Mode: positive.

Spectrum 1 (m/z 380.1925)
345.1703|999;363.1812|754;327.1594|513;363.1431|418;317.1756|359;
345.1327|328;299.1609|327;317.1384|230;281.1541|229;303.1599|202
No confident formula. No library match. It comes off at 390 s.

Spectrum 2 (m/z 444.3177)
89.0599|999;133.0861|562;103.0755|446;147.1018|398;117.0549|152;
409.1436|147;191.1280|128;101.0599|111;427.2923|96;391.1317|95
C20H46NO9+; most likely C20H42O9 as [M+NH4]+. No structure assigned. Likely class: Organooxygen compounds. It comes off at 328 s.

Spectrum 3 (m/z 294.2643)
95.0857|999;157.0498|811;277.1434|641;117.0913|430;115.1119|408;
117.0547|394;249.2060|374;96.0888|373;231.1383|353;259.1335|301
Mass differences fit C2H7N to 249.2060. The ion is C15H36NO4+. This scan alone may not settle the call. It comes off at 479 s.

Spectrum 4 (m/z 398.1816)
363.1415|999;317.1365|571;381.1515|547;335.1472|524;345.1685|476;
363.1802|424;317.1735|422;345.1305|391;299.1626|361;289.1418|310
The ion is C19H28NO8+. This scan alone may not settle the call. It comes off at 349 s.

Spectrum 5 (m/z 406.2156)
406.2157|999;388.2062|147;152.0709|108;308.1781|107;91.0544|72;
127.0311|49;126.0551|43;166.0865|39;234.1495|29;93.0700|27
Best ion formula, uncertain: C23H33ClNO3+. It comes off at 343 s.

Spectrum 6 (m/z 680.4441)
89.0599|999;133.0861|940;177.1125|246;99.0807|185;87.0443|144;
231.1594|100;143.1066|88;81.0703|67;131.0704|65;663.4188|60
Tentatively OCCOCCOCCOCCOCCOCCOCCCCOCCOCCOCCOCCOCCOCCOCCO or a related isomer (C30H62O15, [M+NH4]+). Likely class: Organooxygen compounds. It comes off at 342 s.
Possible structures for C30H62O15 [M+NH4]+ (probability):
CCOCCOCCOCCOCCOCCOCCOCCOCCOCCOCCOCCOCCOCCOCCO 30%
OCCOCCOCCOCCOCCOCCOCCCCOCCOCCOCCOCCOCCOCCOCCO 17%
other 53%

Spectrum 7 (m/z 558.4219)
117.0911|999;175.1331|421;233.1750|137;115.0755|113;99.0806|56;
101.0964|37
Tentatively PPG (9), CC(O)COC(C)COC(C)COC(C)COC(C)COC(C)COC(C)COC(C)COC(C)CO (C27H56O10, [M+NH4]+). Likely class: Organooxygen compounds. It comes off at 503 s.
Possible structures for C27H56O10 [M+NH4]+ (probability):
PPG (9), CC(O)COC(C)COC(C)COC(C)COC(C)COC(C)COC(C)COC(C)COC(C)CO 67%
other 33%

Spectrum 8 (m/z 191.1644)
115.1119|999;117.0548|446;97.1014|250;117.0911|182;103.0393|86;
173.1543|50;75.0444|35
Best ion formula, uncertain: C10H23O3+. It comes off at 413 s.

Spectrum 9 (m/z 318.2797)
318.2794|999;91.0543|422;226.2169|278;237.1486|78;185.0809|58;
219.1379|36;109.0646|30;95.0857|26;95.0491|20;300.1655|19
C21H36NO+; most likely C21H36NO as [M]+. No structure assigned. It comes off at 494 s.
Possible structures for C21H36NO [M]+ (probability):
CC(=O)CCCCCCCCCC[N+](C)(C)Cc1ccccc1 (in silico) 18%
other 82%

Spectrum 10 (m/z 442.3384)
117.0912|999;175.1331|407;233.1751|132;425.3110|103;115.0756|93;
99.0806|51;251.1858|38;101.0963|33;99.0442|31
Mass differences fit NH3 to 425.3110. [M+NH4]+ of C21H44O8, probably PPG (7), CC(O)COC(C)COC(C)COC(C)COC(C)COC(C)COC(C)CO. Likely class: Organooxygen compounds. It comes off at 422 s.
Possible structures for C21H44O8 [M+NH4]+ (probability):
PPG (7), CC(O)COC(C)COC(C)COC(C)COC(C)COC(C)COC(C)CO 76%
CC(O)COCC(C)OCC(C)OCC(C)OCC(C)OCC(C)OCC(C)O 4%
other 20%

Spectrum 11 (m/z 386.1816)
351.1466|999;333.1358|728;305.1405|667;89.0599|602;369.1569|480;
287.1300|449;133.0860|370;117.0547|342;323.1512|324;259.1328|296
The ion is C18H28NO8+. This scan alone may not settle the call. It comes off at 293 s.

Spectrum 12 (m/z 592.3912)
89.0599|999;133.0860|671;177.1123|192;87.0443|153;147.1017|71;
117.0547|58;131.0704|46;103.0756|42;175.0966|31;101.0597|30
C26H58NO13+; most likely C26H54O13 as [M+NH4]+. No structure assigned. Likely class: Organooxygen compounds. It comes off at 309 s.
Possible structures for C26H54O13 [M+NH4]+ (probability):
CCOCCOCCOCCOCCOCCOCCOCCOCCOCCOCCOCCOCCO 43%
OCCOCCOCCOCCOCCOCCCCOCCOCCOCCOCCOCCOCCO 5%
other 52%

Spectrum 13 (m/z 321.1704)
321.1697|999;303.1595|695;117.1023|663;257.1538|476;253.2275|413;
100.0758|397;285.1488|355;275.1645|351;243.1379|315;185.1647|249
Mass differences fit H2O to 303.1595, 2 H2O to 285.1488, CH2O2 to 275.1645, CH2O2 + H2O to 257.1538. C18H25O5+; most likely C18H24O5 as [M+H]+. No structure assigned. It comes off at 395 s.

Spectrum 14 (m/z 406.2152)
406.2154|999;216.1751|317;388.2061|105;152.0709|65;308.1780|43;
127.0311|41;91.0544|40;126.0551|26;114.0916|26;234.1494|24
Tentatively halichlorine, CC1C=CC(O)C=C(Cl)CCOC(=O)C2=CCC3CCCC4(CCCC14)N3C2 or a related isomer (C23H32ClNO3, [M+H]+). It comes off at 333 s.
Possible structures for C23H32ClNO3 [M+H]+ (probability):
halichlorine, CC1C=CC(O)C=C(Cl)CCOC(=O)C2=CCC3CCCC4(CCCC14)N3C2 27%
other 73%

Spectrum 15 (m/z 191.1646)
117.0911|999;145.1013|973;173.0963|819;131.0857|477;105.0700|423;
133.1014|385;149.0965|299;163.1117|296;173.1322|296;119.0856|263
C10H23O3+; most likely C10H22O3 as [M+H]+. No structure assigned. It comes off at 408 s.

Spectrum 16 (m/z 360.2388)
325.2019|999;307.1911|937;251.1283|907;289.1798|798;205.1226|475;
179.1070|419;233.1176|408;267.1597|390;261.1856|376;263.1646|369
Mass differences fit H2O + NH3 to 325.2019. C18H34NO6+; most likely C18H30O6 as [M+NH4]+. No structure assigned. It comes off at 339 s.

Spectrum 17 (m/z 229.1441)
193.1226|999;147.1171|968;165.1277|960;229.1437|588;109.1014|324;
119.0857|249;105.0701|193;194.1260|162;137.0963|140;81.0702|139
Mass differences fit 2 H2O to 193.1226, CH2O2 + H2O to 165.1277. Tentatively the lipid FA 12:2;O2 (C12H20O4, [M+H]+). It comes off at 386 s.

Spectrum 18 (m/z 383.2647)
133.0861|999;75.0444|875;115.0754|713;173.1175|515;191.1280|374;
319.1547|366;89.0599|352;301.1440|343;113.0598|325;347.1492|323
C18H39O8+; most likely C18H38O8 as [M+H]+. No structure assigned. It comes off at 316 s.

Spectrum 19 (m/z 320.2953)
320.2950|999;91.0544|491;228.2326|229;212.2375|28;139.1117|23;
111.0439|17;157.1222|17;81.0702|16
C21H38NO+; most likely C21H38NO as [M]+. No structure assigned. Likely class: Benzene and substituted derivatives. It comes off at 470 s.
Possible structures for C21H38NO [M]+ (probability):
benzyl-(12-hydroxydodecyl)-dimethylazanium, C[N+](C)(CCCCCCCCCCCCO)Cc1ccccc1 30%
benzyl-(2-hydroxydodecyl)-dimethylazanium, CCCCCCCCCCC(O)C[N+](C)(C)Cc1ccccc1 12%
benzyl-(11-hydroxydodecyl)-dimethylazanium, CC(O)CCCCCCCCCC[N+](C)(C)Cc1ccccc1 10%
other 48%

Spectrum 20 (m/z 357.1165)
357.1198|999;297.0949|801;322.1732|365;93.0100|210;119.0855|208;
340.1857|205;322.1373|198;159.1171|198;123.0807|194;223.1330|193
Mass differences fit C2H4O2 to 297.0949. By mass alone: 159.1171 C12H15+, 123.0807 C8H11O+, 119.0855 C9H11+. No confident formula. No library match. It comes off at 384 s.

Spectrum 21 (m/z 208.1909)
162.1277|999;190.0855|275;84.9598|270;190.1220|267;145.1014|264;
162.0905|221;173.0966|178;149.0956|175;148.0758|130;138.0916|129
Best ion formula, uncertain: C10H26NO3+. The call may need more than this one scan. It comes off at 294 s.

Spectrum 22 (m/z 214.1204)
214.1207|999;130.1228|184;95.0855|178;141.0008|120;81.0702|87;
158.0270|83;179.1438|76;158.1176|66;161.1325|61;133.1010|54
Best ion formula, uncertain: C12H17NNaO+. This scan alone may not settle the call. It comes off at 486 s.

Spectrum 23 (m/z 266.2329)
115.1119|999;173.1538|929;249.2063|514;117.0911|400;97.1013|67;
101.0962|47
Mass differences fit NH3 to 249.2063. [M+NH4]+ of C13H28O4, probably Tri(propylene glycol) butyl ether, CCCCOCC(C)OCC(C)OCC(C)O. Likely class: Organooxygen compounds. It comes off at 484 s.
Possible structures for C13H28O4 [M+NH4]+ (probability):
Tri(propylene glycol) butyl ether, CCCCOCC(C)OCC(C)OCC(C)O 71%
3-[3-(3-butoxypropoxy)propoxy]propan-1-ol, CCCCOCCCOCCCOCCCO 8%
other 21%

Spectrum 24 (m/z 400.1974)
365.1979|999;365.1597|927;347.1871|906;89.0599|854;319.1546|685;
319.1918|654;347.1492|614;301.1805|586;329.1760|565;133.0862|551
Mass differences fit H2O + NH3 to 365.1597. C19H30NO8+; most likely C19H26O8 as [M+NH4]+. No structure assigned. It comes off at 357 s.

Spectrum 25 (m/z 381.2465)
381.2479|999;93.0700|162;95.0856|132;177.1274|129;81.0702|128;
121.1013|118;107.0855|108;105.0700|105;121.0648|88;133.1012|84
By mass alone: 121.1013 C9H13+, 107.0855 C8H11+, 95.0856 C7H11+, 93.0700 C7H9+, 81.0702 C6H9+. Formula candidates: C22H37O3S+ 0.58. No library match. It comes off at 499 s.

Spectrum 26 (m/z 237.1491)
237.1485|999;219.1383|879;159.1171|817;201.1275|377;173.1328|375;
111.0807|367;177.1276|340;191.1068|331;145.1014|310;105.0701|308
Mass differences fit H2O to 219.1383, 2 H2O to 201.1275, C2H4O2 to 177.1276, CH2O2 + H2O to 173.1328. C14H21O3+; most likely C14H20O3 as [M+H]+. No structure assigned. This scan alone may not settle the call. It comes off at 395 s.

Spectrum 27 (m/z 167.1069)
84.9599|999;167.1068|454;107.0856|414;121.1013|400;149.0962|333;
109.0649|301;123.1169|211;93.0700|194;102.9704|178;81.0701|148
Mass differences fit H2O to 149.0962, CO2 to 123.1169, CH2O2 to 121.1013, C2H4O2 to 107.0856. The ion is C10H15O2+. It comes off at 455 s.

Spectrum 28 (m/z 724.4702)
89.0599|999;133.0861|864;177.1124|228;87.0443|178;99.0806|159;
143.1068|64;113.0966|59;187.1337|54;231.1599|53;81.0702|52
Best ion formula, uncertain: C32H70NO16+. It comes off at 348 s.
Possible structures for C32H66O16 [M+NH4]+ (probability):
OCCOCCOCCOCCOCCOCCOCCOCCCCOCCOCCOCCOCCOCCOCCOCCO (in silico) 11%
CCOCCOCCOCCOCCOCCOCCOCCOCCOCCOCCOCCOCCOCCOCCOCCO 4%
other 85%

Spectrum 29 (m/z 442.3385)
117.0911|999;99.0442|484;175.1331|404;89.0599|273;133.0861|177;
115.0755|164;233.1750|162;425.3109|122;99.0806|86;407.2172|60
Mass differences fit NH3 to 425.3109. Tentatively PPG (7), CC(O)COC(C)COC(C)COC(C)COC(C)COC(C)COC(C)CO or a related isomer (C21H44O8, [M+NH4]+). It comes off at 428 s.
Possible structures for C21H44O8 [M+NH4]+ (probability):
PPG (7), CC(O)COC(C)COC(C)COC(C)COC(C)COC(C)COC(C)CO 8%
OCCCOCCCOCCCOCCCOCCCOCCCOCCCO 3%
other 89%

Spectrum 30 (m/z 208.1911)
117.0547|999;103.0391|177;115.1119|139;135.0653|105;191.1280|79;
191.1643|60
C10H26NO3+; most likely C10H22O3 as [M+NH4]+. No structure assigned. Much of the strong signal is not assigned to this ion. It comes off at 415 s.

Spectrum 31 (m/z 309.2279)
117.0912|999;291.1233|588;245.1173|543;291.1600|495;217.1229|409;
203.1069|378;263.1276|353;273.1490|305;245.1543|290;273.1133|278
C15H33O6+; most likely C15H32O6 as [M+H]+. No structure assigned. Much of the strong signal is not assigned to this ion. It comes off at 340 s.

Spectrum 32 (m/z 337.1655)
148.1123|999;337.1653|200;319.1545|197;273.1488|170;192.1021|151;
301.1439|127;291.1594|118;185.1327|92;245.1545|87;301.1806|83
Mass differences fit H2O to 319.1545, 2 H2O to 301.1439, CH2O2 to 291.1594, CH2O2 + H2O to 273.1488. C18H25O6+; most likely C18H24O6 as [M+H]+. No structure assigned. Much of the strong signal is not assigned to this ion. It comes off at 389 s.

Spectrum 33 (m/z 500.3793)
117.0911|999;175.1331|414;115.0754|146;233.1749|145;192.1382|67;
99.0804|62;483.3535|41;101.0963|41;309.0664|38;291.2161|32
[M+NH4]+ of C24H50O9, probably PPG (8), CC(O)COC(C)COC(C)COC(C)COC(C)COC(C)COC(C)COC(C)CO. Likely class: Organooxygen compounds. It comes off at 468 s.
Possible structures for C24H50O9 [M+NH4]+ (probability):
PPG (8), CC(O)COC(C)COC(C)COC(C)COC(C)COC(C)COC(C)COC(C)CO 77%
OCCCOCCCOCCCOCCCOCCCOCCCOCCCOCCCO 5%
CC(O)COC(C)COC(C)COC(C)COCC(C)OCC(C)OCC(C)OCC(C)O 4%
other 14%

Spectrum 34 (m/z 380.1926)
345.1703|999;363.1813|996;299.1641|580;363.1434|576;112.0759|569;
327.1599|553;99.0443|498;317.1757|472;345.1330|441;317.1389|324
The ion is C16H30NO9+. This scan alone may not settle the call. Much of the strong signal is not assigned to this ion. It comes off at 382 s.

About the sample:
Source given for the study: environmental samples
Instrument: Q Exactive
Preparation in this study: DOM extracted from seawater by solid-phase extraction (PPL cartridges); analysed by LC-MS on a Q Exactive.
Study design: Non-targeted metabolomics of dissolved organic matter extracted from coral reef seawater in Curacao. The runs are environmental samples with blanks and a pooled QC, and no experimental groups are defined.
Setting: coral reef
Method: Q Exactive LC-MS
Extract: solid-phase extraction (PPL)
Material: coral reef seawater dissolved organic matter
Study: DOM - Curacao Coral Reef
Accession: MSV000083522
